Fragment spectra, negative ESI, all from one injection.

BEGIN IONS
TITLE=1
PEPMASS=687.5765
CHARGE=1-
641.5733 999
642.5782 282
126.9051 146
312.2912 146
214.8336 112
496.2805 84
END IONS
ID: Likely inorganic or metal-containing ion. Observed at 9.5 min.

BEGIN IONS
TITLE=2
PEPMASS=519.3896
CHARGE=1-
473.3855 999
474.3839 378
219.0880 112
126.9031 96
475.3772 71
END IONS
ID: Ion formula C28H55O8-; adduct and structure open. This scan alone may not settle the call. Observed at 9.5 min.
Fragment ions: 473.3855 C27H53O6- loss of CH2O2; 219.0880 C9H15O6-

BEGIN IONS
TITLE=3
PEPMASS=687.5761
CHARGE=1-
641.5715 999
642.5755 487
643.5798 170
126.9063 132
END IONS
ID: Likely inorganic or metal-containing ion. Observed at 9.5 min.

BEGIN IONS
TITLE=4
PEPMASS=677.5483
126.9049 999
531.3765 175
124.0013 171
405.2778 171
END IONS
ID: Likely inorganic or metal-containing ion. This scan alone may not settle the call. Observed at 9.5 min.

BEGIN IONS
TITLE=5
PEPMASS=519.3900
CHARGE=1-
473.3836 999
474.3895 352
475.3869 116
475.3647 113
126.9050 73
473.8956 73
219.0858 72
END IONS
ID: Ion formula C28H55O8-; adduct and structure open. This scan alone may not settle the call. Observed at 9.5 min.
Fragment ions: 475.3647 C26H51O7- loss of C2H4O; 473.3836 C27H53O6- loss of CH2O2

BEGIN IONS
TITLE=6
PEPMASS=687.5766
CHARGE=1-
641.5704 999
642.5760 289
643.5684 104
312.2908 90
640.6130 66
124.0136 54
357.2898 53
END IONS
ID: Likely inorganic or metal-containing ion. Observed at 9.5 min.

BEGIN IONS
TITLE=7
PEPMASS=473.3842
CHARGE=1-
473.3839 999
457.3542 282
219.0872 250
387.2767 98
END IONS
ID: Ion formula probably C27H53O6-. Another ion of the same compound would help confirm this. Observed at 9.5 min.
Fragment ions: 473.3839 C27H53O6- (precursor); 457.3542 C26H49O6- loss of CH4; 387.2767 C21H39O6- loss of C6H14; 219.0872 C9H15O6-

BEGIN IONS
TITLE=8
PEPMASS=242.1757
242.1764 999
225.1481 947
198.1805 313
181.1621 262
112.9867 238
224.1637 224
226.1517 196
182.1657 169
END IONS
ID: Ion formula C13H24NO3-; adduct and structure open. This scan alone may not settle the call. Observed at 9.6 min.

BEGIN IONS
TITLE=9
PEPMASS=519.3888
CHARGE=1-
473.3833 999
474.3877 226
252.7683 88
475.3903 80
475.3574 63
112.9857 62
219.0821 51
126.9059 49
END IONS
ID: Ion formula C28H55O8-; adduct and structure open. This scan alone may not settle the call. Observed at 9.6 min.
Fragment ions: 473.3833 C27H53O6- loss of CH2O2

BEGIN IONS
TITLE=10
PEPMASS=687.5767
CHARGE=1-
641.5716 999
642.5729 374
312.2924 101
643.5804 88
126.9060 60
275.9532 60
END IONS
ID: Likely inorganic or metal-containing ion. Observed at 9.6 min.

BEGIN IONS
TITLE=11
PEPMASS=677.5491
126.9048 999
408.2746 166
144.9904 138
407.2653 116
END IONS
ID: Likely inorganic or metal-containing ion. Observed at 9.6 min.

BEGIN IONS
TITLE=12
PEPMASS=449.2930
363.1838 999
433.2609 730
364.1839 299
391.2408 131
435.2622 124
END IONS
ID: Formula candidates: C27H37N4O2-, score 0.35. Observed at 9.6 min.

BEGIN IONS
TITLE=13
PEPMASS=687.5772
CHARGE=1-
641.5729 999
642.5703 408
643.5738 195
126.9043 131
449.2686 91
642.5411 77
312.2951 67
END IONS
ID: Likely inorganic or metal-containing ion. Observed at 9.6 min.

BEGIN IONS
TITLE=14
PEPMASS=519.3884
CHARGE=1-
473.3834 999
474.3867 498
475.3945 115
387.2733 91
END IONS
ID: Ion formula C28H55O8-; adduct and structure open. This scan alone may not settle the call. Observed at 9.6 min.
Fragment ions: 473.3834 C27H53O6- loss of CH2O2

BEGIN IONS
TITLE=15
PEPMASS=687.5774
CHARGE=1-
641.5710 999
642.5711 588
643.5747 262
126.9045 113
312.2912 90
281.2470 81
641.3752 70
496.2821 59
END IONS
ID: Likely inorganic or metal-containing ion. Observed at 9.6 min.

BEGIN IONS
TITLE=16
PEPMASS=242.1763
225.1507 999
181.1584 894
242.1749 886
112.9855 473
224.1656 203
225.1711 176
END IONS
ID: Ion formula C13H24NO3-; adduct and structure open. This scan alone may not settle the call. Observed at 9.7 min.

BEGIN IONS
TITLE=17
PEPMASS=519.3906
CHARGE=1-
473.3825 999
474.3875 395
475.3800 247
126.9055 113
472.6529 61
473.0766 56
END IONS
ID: Ion formula C28H55O8-; adduct and structure open. This scan alone may not settle the call. Observed at 9.7 min.

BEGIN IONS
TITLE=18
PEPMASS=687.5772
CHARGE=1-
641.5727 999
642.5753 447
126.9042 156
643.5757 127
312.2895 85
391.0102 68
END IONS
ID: Likely inorganic or metal-containing ion. Observed at 9.7 min.

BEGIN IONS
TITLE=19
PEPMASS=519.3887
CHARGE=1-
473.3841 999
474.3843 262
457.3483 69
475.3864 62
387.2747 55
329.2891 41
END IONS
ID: Ion formula C28H55O8-; adduct and structure open. This scan alone may not settle the call. Observed at 9.7 min.
Fragment ions: 473.3841 C27H53O6- loss of CH2O2; 387.2747 C21H39O6-

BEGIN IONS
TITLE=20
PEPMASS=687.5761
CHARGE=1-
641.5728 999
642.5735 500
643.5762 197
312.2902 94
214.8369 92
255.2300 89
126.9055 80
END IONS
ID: Likely inorganic or metal-containing ion. Observed at 9.7 min.

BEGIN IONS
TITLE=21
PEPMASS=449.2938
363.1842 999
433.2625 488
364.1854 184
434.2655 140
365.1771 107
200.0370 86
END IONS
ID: Formula candidates: C26H42ClN2O2-, score 0.25. Observed at 9.7 min.

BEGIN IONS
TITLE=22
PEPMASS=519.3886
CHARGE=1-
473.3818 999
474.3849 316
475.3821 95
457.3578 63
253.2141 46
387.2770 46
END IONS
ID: Ion formula C28H55O8-; adduct and structure open. This scan alone may not settle the call. Observed at 9.7 min.

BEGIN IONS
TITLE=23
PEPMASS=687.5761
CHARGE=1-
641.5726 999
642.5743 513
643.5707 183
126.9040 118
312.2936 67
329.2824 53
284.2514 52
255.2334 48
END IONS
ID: Likely inorganic or metal-containing ion. Observed at 9.7 min.

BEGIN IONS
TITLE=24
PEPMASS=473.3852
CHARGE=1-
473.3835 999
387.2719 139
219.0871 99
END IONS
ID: Ion formula probably C27H53O6-. Another ion of the same compound would help confirm this. Observed at 9.8 min.

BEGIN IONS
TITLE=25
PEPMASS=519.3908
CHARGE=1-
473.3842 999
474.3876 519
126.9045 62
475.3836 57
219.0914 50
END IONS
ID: Ion formula C28H55O8-; adduct and structure open. This scan alone may not settle the call. Observed at 9.8 min.
Fragment ions: 473.3842 C27H53O6- loss of CH2O2

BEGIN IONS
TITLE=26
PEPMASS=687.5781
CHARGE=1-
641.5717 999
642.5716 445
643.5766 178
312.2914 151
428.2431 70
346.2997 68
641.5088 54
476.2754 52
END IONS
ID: Likely inorganic or metal-containing ion. Observed at 9.8 min.

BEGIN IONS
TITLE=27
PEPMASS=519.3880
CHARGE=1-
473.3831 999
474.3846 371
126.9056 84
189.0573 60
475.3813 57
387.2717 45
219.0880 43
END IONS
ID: Ion formula probably C28H55O8-. This scan alone may not settle the call. Observed at 9.8 min.
Fragment ions: 473.3831 C27H53O6- loss of CH2O2; 219.0880 C9H15O6-

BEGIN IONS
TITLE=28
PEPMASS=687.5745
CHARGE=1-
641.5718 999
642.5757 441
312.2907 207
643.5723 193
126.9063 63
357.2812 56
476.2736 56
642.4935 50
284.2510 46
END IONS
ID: Likely inorganic or metal-containing ion. Observed at 9.8 min.

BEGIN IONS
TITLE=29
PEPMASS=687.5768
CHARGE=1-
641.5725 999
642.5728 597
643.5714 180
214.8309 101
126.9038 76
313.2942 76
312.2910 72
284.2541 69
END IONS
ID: Likely inorganic or metal-containing ion. Observed at 9.8 min.

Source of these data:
Organism or sample type: Asparagopsis taxiformis
MS platform: Bruker timsTOF
Sample: sampling year: 2021; material: gametophyte thalli; time: Summer; site: Shikmona; temp: 29; chromatography: Reversed phase; Phenomenex Kinetex C18 (50 x 2.1mm,1.7um)
Project: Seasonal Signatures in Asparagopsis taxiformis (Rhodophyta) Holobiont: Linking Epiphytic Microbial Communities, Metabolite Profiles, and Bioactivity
